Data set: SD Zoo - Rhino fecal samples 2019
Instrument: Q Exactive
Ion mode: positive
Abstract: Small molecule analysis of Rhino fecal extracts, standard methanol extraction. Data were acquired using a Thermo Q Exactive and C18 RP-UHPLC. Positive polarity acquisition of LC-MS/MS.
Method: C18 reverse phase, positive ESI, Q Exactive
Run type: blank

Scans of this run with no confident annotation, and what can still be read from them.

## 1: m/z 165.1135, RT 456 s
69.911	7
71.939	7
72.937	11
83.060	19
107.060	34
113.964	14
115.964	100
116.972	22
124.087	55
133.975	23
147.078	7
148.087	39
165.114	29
Best ion formula, uncertain: C8H13N4+.

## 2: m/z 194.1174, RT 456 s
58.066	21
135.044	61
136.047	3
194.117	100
Tentatively (4-carboxyphenyl)methyl-trimethylazanium, C[N+](C)(C)Cc1ccc(C(=O)O)cc1 (C11H16NO2, [M]+). (p = 0.58).
Assigned peaks: m/z 58.066 C3H8N+ | m/z 135.044 C8H7O2+ (C3H9N lost) | m/z 194.117 C11H16NO2+ precursor
Possible structures for C11H16NO2 [M]+ (probability): (4-carboxyphenyl)methyl-trimethylazanium, C[N+](C)(C)Cc1ccc(C(=O)O)cc1 (58%) | (3-carboxyphenyl)methyl-trimethylazanium, C[N+](C)(C)Cc1cccc(C(=O)O)c1 (6%) | something else (36%)

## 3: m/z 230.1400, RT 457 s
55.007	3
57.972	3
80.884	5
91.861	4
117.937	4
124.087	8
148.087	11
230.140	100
Ion formula C12H16N5+; adduct and structure open. A better scan would help confirm this.

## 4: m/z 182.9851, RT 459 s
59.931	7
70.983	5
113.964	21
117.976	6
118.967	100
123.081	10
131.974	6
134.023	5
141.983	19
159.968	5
Reads as inorganic or metal-containing ion. (p = 0.80)

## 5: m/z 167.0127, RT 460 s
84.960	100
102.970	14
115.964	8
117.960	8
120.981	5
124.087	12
Reads as inorganic or metal-containing ion. (p = 0.80)

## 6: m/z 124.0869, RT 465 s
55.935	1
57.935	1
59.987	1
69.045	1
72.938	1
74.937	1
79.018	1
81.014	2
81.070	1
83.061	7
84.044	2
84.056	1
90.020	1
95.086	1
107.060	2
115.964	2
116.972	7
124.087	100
Ion formula C6H10N3+; adduct and structure open.

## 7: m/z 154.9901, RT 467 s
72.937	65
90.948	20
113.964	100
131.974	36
Reads as inorganic or metal-containing ion. (p = 0.80)

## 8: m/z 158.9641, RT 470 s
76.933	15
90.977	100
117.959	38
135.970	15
Reads as inorganic or metal-containing ion. (p = 0.80)

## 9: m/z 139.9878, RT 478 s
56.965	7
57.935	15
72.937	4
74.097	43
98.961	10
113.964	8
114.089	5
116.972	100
Reads as inorganic or metal-containing ion. (p = 0.80)

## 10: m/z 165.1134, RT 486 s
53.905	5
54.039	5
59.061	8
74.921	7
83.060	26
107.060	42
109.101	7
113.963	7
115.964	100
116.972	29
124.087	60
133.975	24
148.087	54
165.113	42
Best ion formula, uncertain: C8H13N4+. (p = 0.88).
Assigned peaks: m/z 59.061 C2H7N2+ | m/z 83.060 C4H7N2+ (C4H6N2 lost) | m/z 107.060 C6H7N2+ (C2H6N2 lost) | m/z 124.087 C6H10N3+ (C2H3N lost) | m/z 148.087 C8H10N3+ (NH3 lost) | m/z 165.113 C8H13N4+ precursor

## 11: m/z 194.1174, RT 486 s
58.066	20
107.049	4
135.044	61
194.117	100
Tentatively (4-carboxyphenyl)methyl-trimethylazanium, C[N+](C)(C)Cc1ccc(C(=O)O)cc1 (C11H16NO2, [M]+). (p = 0.58).
Assigned peaks: m/z 58.066 C3H8N+ | m/z 107.049 C7H7O+ (C4H9NO lost) | m/z 135.044 C8H7O2+ (C3H9N lost) | m/z 194.117 C11H16NO2+ precursor
Possible structures for C11H16NO2 [M]+ (probability): (4-carboxyphenyl)methyl-trimethylazanium, C[N+](C)(C)Cc1ccc(C(=O)O)cc1 (58%) | (3-carboxyphenyl)methyl-trimethylazanium, C[N+](C)(C)Cc1cccc(C(=O)O)c1 (6%) | something else (36%)

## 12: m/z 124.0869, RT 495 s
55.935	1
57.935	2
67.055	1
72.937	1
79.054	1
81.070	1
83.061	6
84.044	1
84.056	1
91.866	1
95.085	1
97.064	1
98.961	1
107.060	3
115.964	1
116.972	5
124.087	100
Ion formula C6H10N3+; adduct and structure open.

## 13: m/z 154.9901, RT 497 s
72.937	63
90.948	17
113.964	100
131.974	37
Reads as inorganic or metal-containing ion. (p = 0.80)

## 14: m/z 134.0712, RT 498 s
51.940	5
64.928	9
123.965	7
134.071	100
Best ion formula, uncertain: C7H8N3+.

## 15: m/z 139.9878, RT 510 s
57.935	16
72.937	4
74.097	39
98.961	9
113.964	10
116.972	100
Reads as inorganic or metal-containing ion. (p = 0.80)

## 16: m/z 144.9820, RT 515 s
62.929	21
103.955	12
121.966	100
Reads as inorganic or metal-containing ion. (p = 0.80)

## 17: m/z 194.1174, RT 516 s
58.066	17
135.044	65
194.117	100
Tentatively (4-carboxyphenyl)methyl-trimethylazanium, C[N+](C)(C)Cc1ccc(C(=O)O)cc1 (C11H16NO2, [M]+). (p = 0.58).
Assigned peaks: m/z 58.066 C3H8N+ | m/z 135.044 C8H7O2+ (C3H9N lost) | m/z 194.117 C11H16NO2+ precursor
Possible structures for C11H16NO2 [M]+ (probability): (4-carboxyphenyl)methyl-trimethylazanium, C[N+](C)(C)Cc1ccc(C(=O)O)cc1 (58%) | (3-carboxyphenyl)methyl-trimethylazanium, C[N+](C)(C)Cc1cccc(C(=O)O)c1 (6%) | something else (36%)

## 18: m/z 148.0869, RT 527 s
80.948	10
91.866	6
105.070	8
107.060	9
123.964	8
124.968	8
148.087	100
Best ion formula, uncertain: C8H10N3+.

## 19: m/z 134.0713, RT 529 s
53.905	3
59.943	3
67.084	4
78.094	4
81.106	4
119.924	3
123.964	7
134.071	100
Ion formula C7H8N3+; adduct and structure open. A better scan would help confirm this.

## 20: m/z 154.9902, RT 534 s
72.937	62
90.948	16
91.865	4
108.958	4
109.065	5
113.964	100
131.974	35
Reads as inorganic or metal-containing ion. (p = 0.80)

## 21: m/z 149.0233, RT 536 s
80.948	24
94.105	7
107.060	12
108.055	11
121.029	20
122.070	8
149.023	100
Best ion formula, uncertain: C8H5O3+.

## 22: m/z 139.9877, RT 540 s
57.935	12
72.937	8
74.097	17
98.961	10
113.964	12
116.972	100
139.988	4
Reads as inorganic or metal-containing ion. (p = 0.80)

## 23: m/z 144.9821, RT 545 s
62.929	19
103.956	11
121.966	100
Reads as inorganic or metal-containing ion. (p = 0.80)

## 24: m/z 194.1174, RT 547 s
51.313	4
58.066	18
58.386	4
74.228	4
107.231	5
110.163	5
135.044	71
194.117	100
Tentatively (4-carboxyphenyl)methyl-trimethylazanium, C[N+](C)(C)Cc1ccc(C(=O)O)cc1 (C11H16NO2, [M]+). (p = 0.58).
Assigned peaks: m/z 58.066 C3H8N+ | m/z 135.044 C8H7O2+ (C3H9N lost) | m/z 194.117 C11H16NO2+ precursor
Possible structures for C11H16NO2 [M]+ (probability): (4-carboxyphenyl)methyl-trimethylazanium, C[N+](C)(C)Cc1ccc(C(=O)O)cc1 (58%) | (3-carboxyphenyl)methyl-trimethylazanium, C[N+](C)(C)Cc1cccc(C(=O)O)c1 (6%) | something else (36%)

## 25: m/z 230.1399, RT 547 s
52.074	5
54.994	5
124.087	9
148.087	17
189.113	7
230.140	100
Best ion formula, uncertain: C12H16N5+. (p = 0.82).
Assigned peaks: m/z 124.087 C6H10N3+ | m/z 148.087 C8H10N3+ (C4H6N2 lost) | m/z 189.113 C10H13N4+ (C2H3N lost) | m/z 230.140 C12H16N5+ precursor
